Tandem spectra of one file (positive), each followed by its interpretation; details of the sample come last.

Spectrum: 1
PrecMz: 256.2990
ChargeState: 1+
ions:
  43.0175: 12
  43.0549: 17  # C3H7+
  57.0697: 72  # C4H9+
  70.0649: 16
  71.0859: 38  # C5H11+
  72.9367: 3
  84.0511: 6
  84.9589: 9
  88.0743: 5
  88.0863: 2
  90.9197: 2
  107.0835: 12
  109.0978: 5
  122.0683: 4
  122.9509: 3
  139.0756: 4
  144.1742: 28  # C9H22N+
  145.1744: 6
  152.1533: 5
  162.8725: 3
  166.1288: 5
  166.8680: 5
  169.0699: 2
  170.9105: 6
  178.8656: 3
  181.0848: 16
  182.0898: 12
  182.1611: 7
  183.8954: 9
  185.0714: 7
  193.0819: 2
  195.1377: 12
  210.2191: 9
  234.8243: 7
  256.2998: 100  # C17H38N+ precursor
Result: Ion formula probably C17H38N+. Eluted at 542 s.

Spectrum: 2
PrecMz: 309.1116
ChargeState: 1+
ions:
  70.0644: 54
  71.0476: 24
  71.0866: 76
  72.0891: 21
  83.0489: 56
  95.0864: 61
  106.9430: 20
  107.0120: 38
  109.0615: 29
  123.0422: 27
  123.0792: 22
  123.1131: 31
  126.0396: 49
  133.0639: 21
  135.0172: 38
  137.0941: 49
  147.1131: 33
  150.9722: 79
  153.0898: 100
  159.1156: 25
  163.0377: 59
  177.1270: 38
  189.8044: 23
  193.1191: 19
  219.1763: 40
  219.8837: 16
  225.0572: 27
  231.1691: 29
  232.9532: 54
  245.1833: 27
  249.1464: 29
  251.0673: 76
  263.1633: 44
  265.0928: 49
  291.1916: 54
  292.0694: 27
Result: Fragments with one fitting formula: 70.0644 C4H8N+. No formula scored well. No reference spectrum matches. Eluted at 545 s.

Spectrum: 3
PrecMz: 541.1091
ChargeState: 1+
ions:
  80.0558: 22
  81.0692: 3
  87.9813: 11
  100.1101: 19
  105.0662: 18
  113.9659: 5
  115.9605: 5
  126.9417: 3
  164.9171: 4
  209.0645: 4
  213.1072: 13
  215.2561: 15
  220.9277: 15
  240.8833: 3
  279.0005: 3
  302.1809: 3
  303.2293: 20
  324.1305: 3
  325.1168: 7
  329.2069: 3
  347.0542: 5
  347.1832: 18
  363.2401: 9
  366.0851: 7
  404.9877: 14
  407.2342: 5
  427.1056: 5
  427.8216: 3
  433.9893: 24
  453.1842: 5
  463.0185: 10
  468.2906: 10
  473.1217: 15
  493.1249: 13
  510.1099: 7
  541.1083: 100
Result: Fragments with one fitting formula: 81.0692 C6H9+. No formula scored well. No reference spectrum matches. Eluted at 547 s.

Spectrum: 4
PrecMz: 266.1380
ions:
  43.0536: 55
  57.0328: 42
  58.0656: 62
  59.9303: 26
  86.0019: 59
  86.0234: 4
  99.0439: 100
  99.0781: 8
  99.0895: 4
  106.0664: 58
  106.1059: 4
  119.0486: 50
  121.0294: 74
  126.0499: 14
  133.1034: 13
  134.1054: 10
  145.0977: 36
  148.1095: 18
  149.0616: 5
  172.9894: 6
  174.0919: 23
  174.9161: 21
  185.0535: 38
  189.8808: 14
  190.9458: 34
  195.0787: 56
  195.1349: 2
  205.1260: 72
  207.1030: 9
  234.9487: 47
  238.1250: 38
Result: Ion formula probably C14H20NO4+. This spectrum alone may not be enough to confirm it. Eluted at 549 s.

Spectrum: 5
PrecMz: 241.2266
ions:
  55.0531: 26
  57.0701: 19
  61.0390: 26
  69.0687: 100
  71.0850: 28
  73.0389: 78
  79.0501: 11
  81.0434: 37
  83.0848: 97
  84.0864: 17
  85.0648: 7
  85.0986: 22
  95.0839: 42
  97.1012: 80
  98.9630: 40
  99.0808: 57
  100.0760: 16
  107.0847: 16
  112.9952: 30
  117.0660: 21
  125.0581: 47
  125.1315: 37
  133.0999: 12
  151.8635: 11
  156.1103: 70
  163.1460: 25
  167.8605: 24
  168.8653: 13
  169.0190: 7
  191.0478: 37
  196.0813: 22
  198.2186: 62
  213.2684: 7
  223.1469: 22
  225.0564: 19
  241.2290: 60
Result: Precursor loses HNCO to 198.2186. Fragments with one fitting formula: 125.1315 C9H17+, 100.0760 C5H10NO+, 99.0808 C6H11O+, 97.1012 C7H13+, 83.0848 C6H11+, 73.0389 C2H5N2O+, 71.0850 C5H11+, 69.0687 C5H9+, 57.0701 C4H9+, 55.0531 C4H7+. Tentative formulas, best first: C14H29N2O+ (62% of fragment height). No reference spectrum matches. Eluted at 551 s.

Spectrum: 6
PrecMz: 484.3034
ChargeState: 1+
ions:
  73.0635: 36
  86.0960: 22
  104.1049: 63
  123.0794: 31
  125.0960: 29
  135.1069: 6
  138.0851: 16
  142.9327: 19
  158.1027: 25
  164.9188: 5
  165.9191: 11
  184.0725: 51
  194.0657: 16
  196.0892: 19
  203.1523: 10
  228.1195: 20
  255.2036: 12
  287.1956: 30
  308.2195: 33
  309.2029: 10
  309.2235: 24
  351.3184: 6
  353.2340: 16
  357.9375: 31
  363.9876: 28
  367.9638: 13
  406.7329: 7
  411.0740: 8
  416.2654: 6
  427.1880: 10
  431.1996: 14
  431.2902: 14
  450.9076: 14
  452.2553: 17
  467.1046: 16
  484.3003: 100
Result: Fragments with one fitting formula: 125.0960 C8H13O+, 86.0960 C5H12N+. No formula scored well. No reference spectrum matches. Eluted at 552 s.

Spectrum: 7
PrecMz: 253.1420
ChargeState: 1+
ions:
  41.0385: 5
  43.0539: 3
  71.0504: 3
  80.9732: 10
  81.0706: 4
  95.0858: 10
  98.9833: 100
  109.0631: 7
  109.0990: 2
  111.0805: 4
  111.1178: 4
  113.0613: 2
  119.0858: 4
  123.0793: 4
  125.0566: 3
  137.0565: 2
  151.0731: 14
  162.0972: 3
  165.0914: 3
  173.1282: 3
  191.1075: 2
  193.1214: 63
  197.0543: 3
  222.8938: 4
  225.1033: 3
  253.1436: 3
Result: Ion formula probably C14H21O4+. This spectrum alone may not be enough to confirm it. Much of the strong signal is not assigned to this ion. Eluted at 552 s.

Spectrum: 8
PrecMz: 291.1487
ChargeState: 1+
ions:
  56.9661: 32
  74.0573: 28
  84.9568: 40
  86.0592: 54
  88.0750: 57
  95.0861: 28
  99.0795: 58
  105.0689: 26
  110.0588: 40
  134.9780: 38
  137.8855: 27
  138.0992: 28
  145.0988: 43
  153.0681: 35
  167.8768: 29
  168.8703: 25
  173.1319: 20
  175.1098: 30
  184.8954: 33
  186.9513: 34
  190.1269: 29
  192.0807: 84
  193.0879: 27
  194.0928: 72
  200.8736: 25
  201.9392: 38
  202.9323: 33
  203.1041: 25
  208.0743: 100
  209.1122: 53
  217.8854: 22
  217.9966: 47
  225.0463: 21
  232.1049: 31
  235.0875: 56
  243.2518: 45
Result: Fragments with one fitting formula: 173.1319 C13H17+, 105.0689 C8H9+, 95.0861 C7H11+, 88.0750 C4H10NO+, 86.0592 C4H8NO+. No formula scored well. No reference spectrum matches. Eluted at 555 s.

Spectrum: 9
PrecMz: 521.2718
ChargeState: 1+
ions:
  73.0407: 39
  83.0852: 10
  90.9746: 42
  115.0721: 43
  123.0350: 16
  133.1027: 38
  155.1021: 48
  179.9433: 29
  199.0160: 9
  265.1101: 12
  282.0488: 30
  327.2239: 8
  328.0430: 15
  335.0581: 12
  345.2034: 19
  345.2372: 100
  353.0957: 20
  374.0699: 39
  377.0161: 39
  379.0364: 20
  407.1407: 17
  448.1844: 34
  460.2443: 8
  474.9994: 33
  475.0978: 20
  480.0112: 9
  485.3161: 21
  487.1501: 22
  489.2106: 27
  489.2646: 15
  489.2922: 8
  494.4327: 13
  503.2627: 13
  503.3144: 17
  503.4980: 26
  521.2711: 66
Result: Ion formula probably C26H42NaO9+. Much of the strong signal is not assigned to this ion. Eluted at 558 s.

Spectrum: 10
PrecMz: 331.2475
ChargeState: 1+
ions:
  43.0544: 33  # C3H7+
  55.0537: 31  # C4H7+
  57.0686: 24  # C4H9+
  58.0721: 14
  69.0322: 25  # C4H5O+
  69.0703: 42  # C5H9+
  78.9820: 11
  85.0646: 18  # C5H9O+
  85.1006: 24  # C6H13+
  95.0849: 33  # C7H11+
  98.9843: 100
  101.0597: 10  # C5H9O2+
  107.0848: 18  # C8H11+
  109.1007: 22  # C8H13+
  113.0961: 32  # C7H13O+
  121.0990: 37
  125.0949: 13  # C8H13O+
  127.1077: 16
  131.0845: 13  # C10H11+
  139.1108: 18  # C9H15O+
  147.1152: 19  # C11H15+
  149.0965: 18
  155.1083: 15
  163.0738: 16  # C10H11O2+
  166.1265: 18
  205.1596: 19
  207.1363: 20
  217.1192: 14
  231.2082: 14  # C17H27+
  245.1521: 16
  252.0465: 13
  259.2030: 21  # C18H27O+ (loss of H8O4)
  277.2145: 58  # C18H29O2+ (loss of 3 H2O)
  299.0988: 12
  299.1369: 11
  304.0928: 11
Result: Ion formula probably C18H35O5+. This ion alone may not settle the call. Eluted at 558 s.

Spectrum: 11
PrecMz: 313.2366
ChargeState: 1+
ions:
  43.0547: 52  # C3H7+
  55.0537: 23  # C4H7+
  57.0688: 19  # C4H9+
  67.0548: 31  # C5H7+
  69.0702: 36  # C5H9+
  81.0695: 36  # C6H9+
  83.0454: 15
  85.1017: 100  # C6H13+
  88.0783: 14
  91.0533: 48  # C7H7+
  93.0686: 26  # C7H9+
  95.0480: 18  # C6H7O+
  95.0838: 29  # C7H11+
  113.0947: 31  # C7H13O+
  119.0833: 16
  121.0990: 35
  127.1110: 20  # C8H15O+
  131.9608: 21
  133.1022: 35
  147.1165: 23  # C11H15+
  149.1315: 30  # C11H17+
  151.1108: 26  # C10H15O+
  155.1064: 34  # C9H15O2+
  157.1013: 48  # C12H13+
  163.1493: 18
  169.0861: 14  # C9H13O3+
  185.1269: 21
  202.0215: 17
  225.1851: 14  # C14H25O2+ (loss of C4H8O2)
  239.1181: 22
  239.1470: 17
  251.1636: 17  # C15H23O3+ (loss of C3H10O)
  268.0063: 18
  277.2161: 32  # C18H29O2+ (loss of 2 H2O)
  295.1821: 23
  295.2268: 17  # C18H31O3+ (loss of H2O)
Result: Ion C18H33O4+, likely [M+H]+ of C18H32O4; structure open. Eluted at 559 s.

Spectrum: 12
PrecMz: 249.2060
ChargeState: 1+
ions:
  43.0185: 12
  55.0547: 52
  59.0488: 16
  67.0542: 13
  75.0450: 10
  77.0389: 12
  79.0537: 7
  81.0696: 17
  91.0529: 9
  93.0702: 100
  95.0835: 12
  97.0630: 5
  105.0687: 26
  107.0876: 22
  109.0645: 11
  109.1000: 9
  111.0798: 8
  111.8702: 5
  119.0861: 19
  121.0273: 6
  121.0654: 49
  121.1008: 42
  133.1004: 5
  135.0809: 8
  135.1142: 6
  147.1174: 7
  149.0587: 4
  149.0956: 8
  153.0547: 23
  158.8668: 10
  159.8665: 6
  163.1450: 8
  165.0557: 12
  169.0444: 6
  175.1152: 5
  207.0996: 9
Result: Fragments with one fitting formula: 59.0488 C3H7O+, 43.0185 C2H3O+. No formula scored well. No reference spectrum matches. Eluted at 560 s.

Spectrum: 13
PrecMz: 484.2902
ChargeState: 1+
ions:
  51.0236: 11  # C4H3+
  74.0960: 4
  97.0333: 5
  99.0423: 9  # C5H7O2+
  113.0591: 15  # C6H9O2+
  135.1137: 6
  141.0162: 47
  145.1000: 4  # C11H13+
  147.1113: 4
  148.0025: 11
  150.1334: 8
  159.0265: 5
  160.0323: 11
  173.1275: 12
  239.9446: 5
  241.1410: 6  # C13H21O4+
  253.0825: 9  # C16H13O3+
  255.2092: 95  # C19H27+
  256.2119: 20
  269.9546: 4
  273.2188: 100  # C19H29O+
  274.2168: 14  # C18H28NO+
  291.1041: 9  # C12H19O8+
  291.2282: 56  # C19H31O2+
  295.8909: 6
  309.0771: 4
  309.1983: 6
  320.7373: 5
  322.9567: 4
  373.2173: 6  # C19H33O7+
  388.2172: 7
  417.1734: 11
  426.1975: 5
  431.2455: 14
  466.1967: 5
  484.2879: 9  # C25H42NO8+ precursor
Result: Ion C25H42NO8+, likely [M+NH4]+ of C25H38O8; structure open. Eluted at 561 s.
Structure candidates for C25H38O8 [M+NH4]+, most likely first: Androsterone glucuronide, CC12CCC3C(CCC4CC(OC5OC(C(=O)O)C(O)C(O)C5O)CCC43C)C1CCC2=O: 0.10; 5alpha-dihydrotestosterone 17-O-(beta-glucuronate), CC12CCC(=O)CC1CCC1C2CCC2(C)C(OC3OC(C(=O)O)C(O)C(O)C3O)CCC12: 0.05; something else: 0.85

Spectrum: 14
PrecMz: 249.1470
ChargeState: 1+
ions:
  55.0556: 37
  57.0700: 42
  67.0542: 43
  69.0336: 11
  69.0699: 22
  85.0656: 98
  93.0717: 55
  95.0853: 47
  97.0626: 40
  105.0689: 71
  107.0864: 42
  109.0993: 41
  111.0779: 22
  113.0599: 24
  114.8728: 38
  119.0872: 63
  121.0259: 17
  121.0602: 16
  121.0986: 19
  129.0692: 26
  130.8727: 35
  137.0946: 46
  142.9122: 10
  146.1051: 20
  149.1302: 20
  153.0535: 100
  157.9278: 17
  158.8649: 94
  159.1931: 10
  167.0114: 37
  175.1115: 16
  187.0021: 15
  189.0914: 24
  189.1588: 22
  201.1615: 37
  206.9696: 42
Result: Fragments with one fitting formula: 129.0692 C10H9+, 113.0599 C6H9O2+, 105.0689 C8H9+, 95.0853 C7H11+, 69.0699 C5H9+, 69.0336 C4H5O+, 67.0542 C5H7+, 57.0700 C4H9+. No formula scored well. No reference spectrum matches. Eluted at 563 s.

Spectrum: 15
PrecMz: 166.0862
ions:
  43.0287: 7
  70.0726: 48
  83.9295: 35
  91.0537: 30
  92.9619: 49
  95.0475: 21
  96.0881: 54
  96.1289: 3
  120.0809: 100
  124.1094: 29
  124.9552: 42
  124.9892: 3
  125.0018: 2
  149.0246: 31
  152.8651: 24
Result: Ion C9H12NO2+, likely [M+H]+ of C9H11NO2; structure open. Much of the strong signal is not assigned to this ion. Eluted at 564 s.

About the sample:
Organism: Homo sapiens
Mass spectrometer: 6545 Q-TOF LC/MS
Dose: 5 uL injection
Method: reversed-phase LC
Dataset: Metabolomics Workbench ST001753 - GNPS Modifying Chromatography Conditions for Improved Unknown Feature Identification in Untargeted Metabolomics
